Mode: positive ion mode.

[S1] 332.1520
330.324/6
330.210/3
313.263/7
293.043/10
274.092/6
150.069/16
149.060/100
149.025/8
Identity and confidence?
Best ion formula, uncertain: C18H22NO5+. This scan alone may not settle the call. Estimated probability 0.76. Elutes at 7.9 min.
Chance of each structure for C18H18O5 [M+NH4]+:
  0.29 Diethylene glycol dibenzoate, O=C(OCCOCCOC(=O)c1ccccc1)c1ccccc1
  0.71 not listed

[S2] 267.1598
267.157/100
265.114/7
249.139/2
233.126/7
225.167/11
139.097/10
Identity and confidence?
Best ion formula, uncertain: C15H23O4+. This scan alone may not settle the call. Elutes at 8.1 min.

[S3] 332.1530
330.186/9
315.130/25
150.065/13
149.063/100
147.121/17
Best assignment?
Formula: undetermined. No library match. Elutes at 8.0 min.

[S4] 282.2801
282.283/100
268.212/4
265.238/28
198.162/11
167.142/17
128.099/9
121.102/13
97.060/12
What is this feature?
Best ion formula, uncertain: C18H36NO+. Elutes at 7.2 min.

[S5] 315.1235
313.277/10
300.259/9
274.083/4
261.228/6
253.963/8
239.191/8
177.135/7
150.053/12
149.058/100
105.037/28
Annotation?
[M+H]+ of C18H18O5; best candidate, uncertain: Diethylene glycol dibenzoate, O=C(OCCOCCOC(=O)c1ccccc1)c1ccccc1. This scan alone may not settle the call. Estimated probability 0.52. Elutes at 7.6 min.
Chance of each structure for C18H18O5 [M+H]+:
  0.52 Diethylene glycol dibenzoate, O=C(OCCOCCOC(=O)c1ccccc1)c1ccccc1
  0.48 not listed

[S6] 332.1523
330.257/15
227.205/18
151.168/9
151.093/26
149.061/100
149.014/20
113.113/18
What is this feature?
Best ion formula, uncertain: C18H22NO5+. This scan alone may not settle the call. Estimated probability 0.84. Elutes at 7.9 min.
Chance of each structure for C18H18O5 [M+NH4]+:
  0.29 Diethylene glycol dibenzoate, O=C(OCCOCCOC(=O)c1ccccc1)c1ccccc1
  0.71 not listed

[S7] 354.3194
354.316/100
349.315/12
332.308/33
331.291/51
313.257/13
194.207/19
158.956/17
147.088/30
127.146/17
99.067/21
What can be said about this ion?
By mass alone: 127.146 C9H19+. Formula: undetermined. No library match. Elutes at 7.6 min.

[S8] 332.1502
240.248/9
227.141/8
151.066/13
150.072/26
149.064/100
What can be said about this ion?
Best ion formula, uncertain: C18H22NO5+. This scan alone may not settle the call. Some main peaks are unassigned, so the spectrum may be mixed. Elutes at 7.8 min.

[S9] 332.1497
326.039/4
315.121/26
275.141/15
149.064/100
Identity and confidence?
Best ion formula, uncertain: C18H22NO5+. Some main peaks are unassigned, so the spectrum may be mixed. Elutes at 8.1 min.

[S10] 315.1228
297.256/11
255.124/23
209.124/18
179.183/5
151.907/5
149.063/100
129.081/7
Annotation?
Best ion formula, uncertain: C18H19O5+. This scan alone may not settle the call. Some main peaks are unassigned, so the spectrum may be mixed. Elutes at 8.7 min.

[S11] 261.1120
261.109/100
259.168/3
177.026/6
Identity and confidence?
Best ion formula, uncertain: C15H17O4+. This scan alone may not settle the call. Elutes at 8.8 min.

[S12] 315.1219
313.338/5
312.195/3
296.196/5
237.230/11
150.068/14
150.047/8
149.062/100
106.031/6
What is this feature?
Best ion formula, uncertain: C16H20NaO5+. This scan alone may not settle the call. Some main peaks are unassigned, so the spectrum may be mixed. Elutes at 8.1 min.

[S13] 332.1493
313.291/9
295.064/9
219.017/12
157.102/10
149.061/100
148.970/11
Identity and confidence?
The ion is C18H22NO5+. This scan alone may not settle the call. Estimated probability 0.94. Elutes at 8.0 min.

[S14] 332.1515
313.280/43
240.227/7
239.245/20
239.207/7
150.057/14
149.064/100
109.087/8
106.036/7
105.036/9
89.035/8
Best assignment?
Best ion formula, uncertain: C18H22NO5+. This scan alone may not settle the call. Some main peaks are unassigned, so the spectrum may be mixed. Elutes at 7.1 min.

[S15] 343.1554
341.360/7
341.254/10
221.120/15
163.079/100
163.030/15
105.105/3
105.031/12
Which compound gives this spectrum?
[M+H]+ of C20H22O5, probably Di(propylene glycol) dibenzoate, CC(COCC(C)OC(=O)c1ccccc1)OC(=O)c1ccccc1. Some main peaks are unassigned, so the spectrum may be mixed. Elutes at 9.3 min.

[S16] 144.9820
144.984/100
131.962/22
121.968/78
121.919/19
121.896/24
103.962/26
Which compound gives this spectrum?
Best ion formula, uncertain: C5H2N2NaS+. This scan alone may not settle the call. Some main peaks are unassigned, so the spectrum may be mixed. Elutes at 9.9 min.

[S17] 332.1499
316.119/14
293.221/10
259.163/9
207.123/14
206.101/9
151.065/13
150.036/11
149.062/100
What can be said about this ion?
Best ion formula, uncertain: C18H22NO5+. This scan alone may not settle the call. Some main peaks are unassigned, so the spectrum may be mixed. Elutes at 7.8 min.

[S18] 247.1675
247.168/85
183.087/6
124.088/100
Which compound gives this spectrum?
The ion is C12H19N6+. This scan alone may not settle the call. Estimated probability 0.91. Elutes at 8.5 min.

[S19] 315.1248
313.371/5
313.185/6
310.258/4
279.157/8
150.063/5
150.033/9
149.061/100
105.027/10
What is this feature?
[M+H]+ of C18H18O5, probably Diethylene glycol dibenzoate, O=C(OCCOCCOC(=O)c1ccccc1)c1ccccc1. Estimated probability 0.83. Elutes at 8.7 min.
Chance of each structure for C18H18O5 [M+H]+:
  0.83 Diethylene glycol dibenzoate, O=C(OCCOCCOC(=O)c1ccccc1)c1ccccc1
  0.17 not listed

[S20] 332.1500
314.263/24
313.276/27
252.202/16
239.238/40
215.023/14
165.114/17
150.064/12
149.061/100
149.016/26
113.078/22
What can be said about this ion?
The ion is C18H22NO5+. This scan alone may not settle the call. Elutes at 7.2 min.

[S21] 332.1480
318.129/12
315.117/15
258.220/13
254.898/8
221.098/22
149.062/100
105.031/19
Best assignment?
The ion is C18H22NO5+. This scan alone may not settle the call. Some main peaks are unassigned, so the spectrum may be mixed. Elutes at 8.0 min.

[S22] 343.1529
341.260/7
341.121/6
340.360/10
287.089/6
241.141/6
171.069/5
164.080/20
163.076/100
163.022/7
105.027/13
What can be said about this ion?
[M+H]+ of C20H22O5; best candidate, uncertain: Di(propylene glycol) dibenzoate, CC(COCC(C)OC(=O)c1ccccc1)OC(=O)c1ccccc1. Estimated probability 0.70. Elutes at 9.3 min.
Chance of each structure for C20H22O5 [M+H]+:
  0.70 Di(propylene glycol) dibenzoate, CC(COCC(C)OC(=O)c1ccccc1)OC(=O)c1ccccc1
  0.30 not listed

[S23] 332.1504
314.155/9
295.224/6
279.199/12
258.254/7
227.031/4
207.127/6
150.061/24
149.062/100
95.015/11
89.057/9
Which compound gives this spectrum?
Best ion formula, uncertain: C18H22NO5+. Some main peaks are unassigned, so the spectrum may be mixed. Elutes at 7.8 min.

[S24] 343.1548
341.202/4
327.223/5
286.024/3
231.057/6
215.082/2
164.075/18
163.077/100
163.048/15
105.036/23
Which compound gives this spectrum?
[M+H]+ of C20H22O5; best candidate, uncertain: Di(propylene glycol) dibenzoate, CC(COCC(C)OC(=O)c1ccccc1)OC(=O)c1ccccc1. This scan alone may not settle the call. Estimated probability 0.52. Elutes at 7.7 min.
Chance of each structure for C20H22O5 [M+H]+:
  0.52 Di(propylene glycol) dibenzoate, CC(COCC(C)OC(=O)c1ccccc1)OC(=O)c1ccccc1
  0.10 2-(2-benzoyloxypropoxy)propyl benzoate, CC(COC(=O)c1ccccc1)OCC(C)OC(=O)c1ccccc1
  0.09 3-(3-benzoyloxypropoxy)propyl benzoate, O=C(OCCCOCCCOC(=O)c1ccccc1)c1ccccc1
  0.03 3-(2-benzoyloxypropoxy)propyl benzoate, CC(COCCCOC(=O)c1ccccc1)OC(=O)c1ccccc1
  0.26 not listed

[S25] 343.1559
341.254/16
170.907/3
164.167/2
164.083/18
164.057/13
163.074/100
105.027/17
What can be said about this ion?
[M+H]+ of C20H22O5; best candidate, uncertain: Di(propylene glycol) dibenzoate, CC(COCC(C)OC(=O)c1ccccc1)OC(=O)c1ccccc1. This scan alone may not settle the call. Estimated probability 0.56. Elutes at 7.6 min.
Chance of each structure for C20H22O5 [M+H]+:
  0.56 Di(propylene glycol) dibenzoate, CC(COCC(C)OC(=O)c1ccccc1)OC(=O)c1ccccc1
  0.10 2-(2-benzoyloxypropoxy)propyl benzoate, CC(COC(=O)c1ccccc1)OCC(C)OC(=O)c1ccccc1
  0.09 3-(3-benzoyloxypropoxy)propyl benzoate, O=C(OCCCOCCCOC(=O)c1ccccc1)c1ccccc1
  0.08 2-(1-benzoyloxypropan-2-yloxy)propyl benzoate, CC(COC(=O)c1ccccc1)OC(C)COC(=O)c1ccccc1
  0.17 not listed

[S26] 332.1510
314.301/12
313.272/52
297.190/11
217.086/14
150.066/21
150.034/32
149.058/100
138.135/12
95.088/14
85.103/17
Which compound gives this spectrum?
The ion is C18H22NO5+. This scan alone may not settle the call. Estimated probability 0.97. Elutes at 7.2 min.

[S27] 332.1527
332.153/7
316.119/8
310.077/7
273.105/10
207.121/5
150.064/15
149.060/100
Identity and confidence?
Likely formula C18H18O5 ([M+NH4]+, ion C18H22NO5+). Estimated probability 0.74. Elutes at 7.7 min.
Chance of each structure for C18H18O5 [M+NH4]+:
  0.39 Diethylene glycol dibenzoate, O=C(OCCOCCOC(=O)c1ccccc1)c1ccccc1
  0.61 not listed

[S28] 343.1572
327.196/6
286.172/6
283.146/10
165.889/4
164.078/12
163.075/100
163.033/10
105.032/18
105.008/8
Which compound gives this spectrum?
[M+H]+ of C20H22O5; best candidate, uncertain: Di(propylene glycol) dibenzoate, CC(COCC(C)OC(=O)c1ccccc1)OC(=O)c1ccccc1. This scan alone may not settle the call. Estimated probability 0.69. Elutes at 8.8 min.
Chance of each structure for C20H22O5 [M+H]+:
  0.69 Di(propylene glycol) dibenzoate, CC(COCC(C)OC(=O)c1ccccc1)OC(=O)c1ccccc1
  0.06 2-(2-benzoyloxypropoxy)propyl benzoate, CC(COC(=O)c1ccccc1)OCC(C)OC(=O)c1ccccc1
  0.25 not listed

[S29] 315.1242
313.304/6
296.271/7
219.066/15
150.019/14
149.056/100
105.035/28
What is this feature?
[M+H]+ of C18H18O5; best candidate, uncertain: Diethylene glycol dibenzoate, O=C(OCCOCCOC(=O)c1ccccc1)c1ccccc1. Some main peaks are unassigned, so the spectrum may be mixed. Elutes at 8.7 min.

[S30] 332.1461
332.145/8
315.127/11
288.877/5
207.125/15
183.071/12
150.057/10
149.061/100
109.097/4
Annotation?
Likely formula C18H18O5 ([M+NH4]+, ion C18H22NO5+). This scan alone may not settle the call. Estimated probability 0.71. Elutes at 7.8 min.
Chance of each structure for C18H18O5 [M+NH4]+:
  0.32 Diethylene glycol dibenzoate, O=C(OCCOCCOC(=O)c1ccccc1)c1ccccc1
  0.68 not listed

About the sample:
Mass spectrometer: maXis
This injection: method: reverse phase C18, positive ESI, maXis II; run type: blank
Data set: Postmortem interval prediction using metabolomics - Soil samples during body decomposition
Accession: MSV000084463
